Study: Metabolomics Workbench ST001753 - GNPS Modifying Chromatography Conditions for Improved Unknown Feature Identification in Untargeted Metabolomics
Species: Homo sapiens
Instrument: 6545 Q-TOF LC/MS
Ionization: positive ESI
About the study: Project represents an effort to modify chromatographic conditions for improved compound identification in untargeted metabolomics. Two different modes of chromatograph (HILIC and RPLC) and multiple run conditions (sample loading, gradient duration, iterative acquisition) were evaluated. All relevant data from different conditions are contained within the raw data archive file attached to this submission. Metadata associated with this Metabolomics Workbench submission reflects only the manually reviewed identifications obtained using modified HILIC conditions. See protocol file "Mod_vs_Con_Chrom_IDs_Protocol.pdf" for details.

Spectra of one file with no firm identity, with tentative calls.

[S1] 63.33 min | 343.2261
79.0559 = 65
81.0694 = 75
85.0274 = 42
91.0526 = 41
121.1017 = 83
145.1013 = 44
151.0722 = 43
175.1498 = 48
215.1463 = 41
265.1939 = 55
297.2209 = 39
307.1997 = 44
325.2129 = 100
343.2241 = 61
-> Losses from the precursor: CH2O2 to 297.2209. Fragments with one fitting formula: 145.1013 C11H13+, 121.1017 C9H13+, 81.0694 C6H9+. No confident formula. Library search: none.

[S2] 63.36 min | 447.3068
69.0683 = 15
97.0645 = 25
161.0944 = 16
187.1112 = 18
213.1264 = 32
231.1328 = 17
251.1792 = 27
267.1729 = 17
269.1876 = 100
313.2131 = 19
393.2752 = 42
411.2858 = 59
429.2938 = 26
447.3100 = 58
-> Losses from the precursor: 2 H2O to 411.2858, 3 H2O to 393.2752. No confident formula. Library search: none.

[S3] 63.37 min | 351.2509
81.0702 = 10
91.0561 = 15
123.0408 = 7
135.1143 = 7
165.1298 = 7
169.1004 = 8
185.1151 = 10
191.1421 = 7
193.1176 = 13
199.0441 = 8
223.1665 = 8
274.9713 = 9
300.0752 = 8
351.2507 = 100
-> Ion formula probably C21H35O4+. This spectrum alone may not be enough to confirm it.

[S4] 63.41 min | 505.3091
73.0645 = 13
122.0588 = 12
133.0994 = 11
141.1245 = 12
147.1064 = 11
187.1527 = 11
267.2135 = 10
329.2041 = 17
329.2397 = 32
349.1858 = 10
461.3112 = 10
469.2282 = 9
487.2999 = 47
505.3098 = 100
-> Losses from the precursor: H2O to 487.2999. No confident formula. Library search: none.

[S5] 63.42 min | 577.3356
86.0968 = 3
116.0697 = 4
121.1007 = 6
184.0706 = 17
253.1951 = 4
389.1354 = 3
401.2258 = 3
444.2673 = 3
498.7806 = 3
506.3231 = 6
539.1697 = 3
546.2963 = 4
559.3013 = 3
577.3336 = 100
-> Losses from the precursor: CH5N to 546.2963. Fragments with one fitting formula: 121.1007 C9H13+, 116.0697 C5H10NO2+, 86.0968 C5H12N+. No confident formula. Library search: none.

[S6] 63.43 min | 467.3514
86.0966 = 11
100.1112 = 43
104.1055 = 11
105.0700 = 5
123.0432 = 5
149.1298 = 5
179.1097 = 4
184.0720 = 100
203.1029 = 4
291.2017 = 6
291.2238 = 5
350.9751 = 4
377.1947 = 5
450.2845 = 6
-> Fragments with one fitting formula: 105.0700 C8H9+, 100.1112 C6H14N+, 86.0966 C5H12N+. No confident formula. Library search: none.

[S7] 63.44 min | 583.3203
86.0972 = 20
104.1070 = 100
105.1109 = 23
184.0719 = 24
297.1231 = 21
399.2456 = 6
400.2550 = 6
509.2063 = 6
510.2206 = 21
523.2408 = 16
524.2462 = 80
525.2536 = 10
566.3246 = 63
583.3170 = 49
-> Losses from the precursor: C3H9N to 524.2462. Fragments with one fitting formula: 104.1070 C5H14NO+, 86.0972 C5H12N+. No confident formula. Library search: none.

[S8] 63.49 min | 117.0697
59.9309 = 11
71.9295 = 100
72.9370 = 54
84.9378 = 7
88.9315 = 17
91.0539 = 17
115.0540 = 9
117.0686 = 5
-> Ion formula probably C9H9+. This spectrum alone may not be enough to confirm it. Some main peaks are unassigned, so the spectrum may be mixed.

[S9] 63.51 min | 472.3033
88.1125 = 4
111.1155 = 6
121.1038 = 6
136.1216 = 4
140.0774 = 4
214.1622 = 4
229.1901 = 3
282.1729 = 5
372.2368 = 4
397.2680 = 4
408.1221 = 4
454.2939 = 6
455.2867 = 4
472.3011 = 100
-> Losses from the precursor: H2O to 454.2939. Fragments with one fitting formula: 88.1125 C5H14N+. No confident formula. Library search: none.

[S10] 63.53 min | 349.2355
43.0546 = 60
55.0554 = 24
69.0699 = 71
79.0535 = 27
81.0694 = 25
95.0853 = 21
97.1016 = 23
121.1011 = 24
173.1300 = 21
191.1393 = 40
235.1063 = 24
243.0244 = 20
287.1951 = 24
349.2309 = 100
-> Fragments with one fitting formula: 121.1011 C9H13+, 97.1016 C7H13+, 95.0853 C7H11+, 81.0694 C6H9+, 79.0535 C6H7+, 69.0699 C5H9+, 43.0546 C3H7+. No confident formula. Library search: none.

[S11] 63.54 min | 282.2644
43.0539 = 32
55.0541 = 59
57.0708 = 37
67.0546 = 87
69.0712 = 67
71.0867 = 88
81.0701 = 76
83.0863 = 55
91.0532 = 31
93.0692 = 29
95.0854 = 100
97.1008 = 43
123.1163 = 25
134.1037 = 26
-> Fragments with one fitting formula: 81.0701 C6H9+, 67.0546 C5H7+, 55.0541 C4H7+, 43.0539 C3H7+. No confident formula. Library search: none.

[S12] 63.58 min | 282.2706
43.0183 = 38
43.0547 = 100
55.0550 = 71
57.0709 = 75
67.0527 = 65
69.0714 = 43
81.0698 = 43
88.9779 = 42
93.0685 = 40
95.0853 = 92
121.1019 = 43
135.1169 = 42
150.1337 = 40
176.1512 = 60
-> Fragments with one fitting formula: 81.0698 C6H9+, 43.0547 C3H7+, 43.0183 C2H3O+. No confident formula. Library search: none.

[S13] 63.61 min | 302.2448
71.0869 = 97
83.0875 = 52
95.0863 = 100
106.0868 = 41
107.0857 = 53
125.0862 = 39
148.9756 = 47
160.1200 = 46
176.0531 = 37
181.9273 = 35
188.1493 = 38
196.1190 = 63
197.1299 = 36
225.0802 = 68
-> Fragments with one fitting formula: 107.0857 C8H11+, 106.0868 C4H12NO2+, 95.0863 C7H11+. No confident formula. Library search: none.

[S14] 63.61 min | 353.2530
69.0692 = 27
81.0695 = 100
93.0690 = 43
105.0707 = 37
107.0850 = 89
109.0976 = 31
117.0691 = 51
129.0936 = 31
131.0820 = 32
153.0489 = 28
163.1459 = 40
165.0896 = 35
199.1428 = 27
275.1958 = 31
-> Fragments with one fitting formula: 117.0691 C9H9+, 107.0850 C8H11+, 93.0690 C7H9+, 81.0695 C6H9+, 69.0692 C5H9+. Ranked ion formulas (unconfirmed): C17H37O7+ (score 0.24, explains 40%). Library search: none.

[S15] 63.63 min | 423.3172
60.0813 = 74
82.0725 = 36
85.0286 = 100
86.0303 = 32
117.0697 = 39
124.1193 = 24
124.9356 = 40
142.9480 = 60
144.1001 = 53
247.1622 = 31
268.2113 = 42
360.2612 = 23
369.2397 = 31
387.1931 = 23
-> Fragments with one fitting formula: 117.0697 C9H9+, 85.0286 C4H5O2+, 60.0813 C3H10N+. No confident formula. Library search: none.

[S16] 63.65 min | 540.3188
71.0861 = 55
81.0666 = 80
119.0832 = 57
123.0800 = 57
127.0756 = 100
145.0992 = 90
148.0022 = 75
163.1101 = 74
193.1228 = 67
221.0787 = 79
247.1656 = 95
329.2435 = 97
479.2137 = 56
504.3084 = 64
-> Fragments with one fitting formula: 127.0756 C7H11O2+, 71.0861 C5H11+. No confident formula. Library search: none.

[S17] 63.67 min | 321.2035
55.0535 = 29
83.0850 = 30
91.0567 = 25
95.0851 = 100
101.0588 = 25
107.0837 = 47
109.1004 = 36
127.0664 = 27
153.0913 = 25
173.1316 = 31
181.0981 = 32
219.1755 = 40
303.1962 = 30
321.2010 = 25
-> Fragments with one fitting formula: 173.1316 C13H17+, 153.0913 C9H13O2+, 109.1004 C8H13+, 95.0851 C7H11+, 83.0850 C6H11+, 55.0535 C4H7+. No confident formula. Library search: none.

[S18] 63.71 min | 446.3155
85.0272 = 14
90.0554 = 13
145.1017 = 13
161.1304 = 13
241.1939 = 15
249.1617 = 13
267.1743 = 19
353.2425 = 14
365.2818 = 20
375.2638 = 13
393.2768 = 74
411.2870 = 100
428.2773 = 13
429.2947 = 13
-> Fragments with one fitting formula: 145.1017 C11H13+, 90.0554 C3H8NO2+. No confident formula. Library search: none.

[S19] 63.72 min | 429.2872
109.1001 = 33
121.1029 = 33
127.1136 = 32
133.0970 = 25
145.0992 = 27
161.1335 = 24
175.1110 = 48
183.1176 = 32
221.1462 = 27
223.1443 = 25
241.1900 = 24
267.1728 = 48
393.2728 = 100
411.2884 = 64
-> Fragments with one fitting formula: 133.0970 C5H13N2O2+. No confident formula. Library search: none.

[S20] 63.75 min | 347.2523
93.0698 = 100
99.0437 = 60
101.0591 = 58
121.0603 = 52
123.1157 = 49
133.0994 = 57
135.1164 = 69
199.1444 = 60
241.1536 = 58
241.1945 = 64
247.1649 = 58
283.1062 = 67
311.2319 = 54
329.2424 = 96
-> Losses from the precursor: H2O to 329.2424, 2 H2O to 311.2319. Fragments with one fitting formula: 135.1164 C10H15+, 93.0698 C7H9+. Ranked ion formulas (unconfirmed): C17H35N2O5+ (score 0.48, explains 53%). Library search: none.

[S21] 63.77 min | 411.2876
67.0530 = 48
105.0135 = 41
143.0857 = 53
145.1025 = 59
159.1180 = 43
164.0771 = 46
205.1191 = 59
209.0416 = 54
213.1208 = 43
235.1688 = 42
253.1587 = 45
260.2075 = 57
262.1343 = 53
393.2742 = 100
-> Fragments with one fitting formula: 143.0857 C11H11+. No confident formula. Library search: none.

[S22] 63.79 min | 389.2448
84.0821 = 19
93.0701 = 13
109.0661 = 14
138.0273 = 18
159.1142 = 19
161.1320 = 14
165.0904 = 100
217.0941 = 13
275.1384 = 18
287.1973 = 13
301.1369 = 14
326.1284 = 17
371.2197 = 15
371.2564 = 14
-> Fragments with one fitting formula: 161.1320 C12H17+, 93.0701 C7H9+. No confident formula. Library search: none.

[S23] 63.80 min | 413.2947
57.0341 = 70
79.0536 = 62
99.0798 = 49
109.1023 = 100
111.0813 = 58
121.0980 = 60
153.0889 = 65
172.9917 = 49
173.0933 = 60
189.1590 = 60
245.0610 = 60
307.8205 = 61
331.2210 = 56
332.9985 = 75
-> Fragments with one fitting formula: 79.0536 C6H7+, 57.0341 C3H5O+. No confident formula. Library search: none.

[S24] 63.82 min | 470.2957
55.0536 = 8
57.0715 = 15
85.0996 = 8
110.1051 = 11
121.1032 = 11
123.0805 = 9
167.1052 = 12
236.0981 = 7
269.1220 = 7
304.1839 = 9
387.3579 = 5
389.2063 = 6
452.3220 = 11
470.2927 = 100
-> Fragments with one fitting formula: 123.0805 C8H11O+, 55.0536 C4H7+. No confident formula. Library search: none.

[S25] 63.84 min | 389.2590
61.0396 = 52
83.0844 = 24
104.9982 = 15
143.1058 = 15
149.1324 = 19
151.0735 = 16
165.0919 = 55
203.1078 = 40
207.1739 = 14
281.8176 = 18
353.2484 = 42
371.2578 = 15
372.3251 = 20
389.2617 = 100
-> Fragments with one fitting formula: 149.1324 C11H17+. No confident formula. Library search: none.

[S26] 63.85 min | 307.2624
55.0552 = 26
57.0700 = 36 "C4H9+"
69.0703 = 100 "C5H9+"
81.0704 = 57 "C6H9+"
83.0861 = 38 "C6H11+"
95.0854 = 50 "C7H11+"
99.0441 = 17 "C5H7O2+"
107.0856 = 34 "C8H11+"
109.1013 = 59 "C8H13+"
111.0439 = 31 "C6H7O2+"
121.1014 = 25 "C9H13+"
123.1162 = 29 "C9H15+"
163.1443 = 21
177.1585 = 20
-> Likely formula C20H34O2 ([M+H]+, ion C20H35O2+). (p = 0.83)

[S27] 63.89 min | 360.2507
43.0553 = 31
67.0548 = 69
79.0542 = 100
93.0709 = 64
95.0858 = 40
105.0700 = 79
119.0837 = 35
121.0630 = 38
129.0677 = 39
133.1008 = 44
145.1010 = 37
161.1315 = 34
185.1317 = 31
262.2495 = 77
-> Ion formula probably C22H34NO3+.

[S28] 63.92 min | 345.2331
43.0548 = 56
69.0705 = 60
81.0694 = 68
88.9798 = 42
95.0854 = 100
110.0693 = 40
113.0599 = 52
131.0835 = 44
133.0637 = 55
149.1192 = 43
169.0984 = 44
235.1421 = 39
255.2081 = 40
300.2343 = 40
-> Fragments with one fitting formula: 113.0599 C6H9O2+, 95.0854 C7H11+, 81.0694 C6H9+, 69.0705 C5H9+, 43.0548 C3H7+. Ranked ion formulas (unconfirmed): C24H29N2+ (score 0.13, explains 38%). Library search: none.

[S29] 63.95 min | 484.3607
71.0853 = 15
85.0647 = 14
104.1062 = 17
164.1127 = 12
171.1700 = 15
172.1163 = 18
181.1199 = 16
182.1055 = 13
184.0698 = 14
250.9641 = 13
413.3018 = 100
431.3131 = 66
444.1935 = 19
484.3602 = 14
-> Ion formula probably C27H50NO6+.
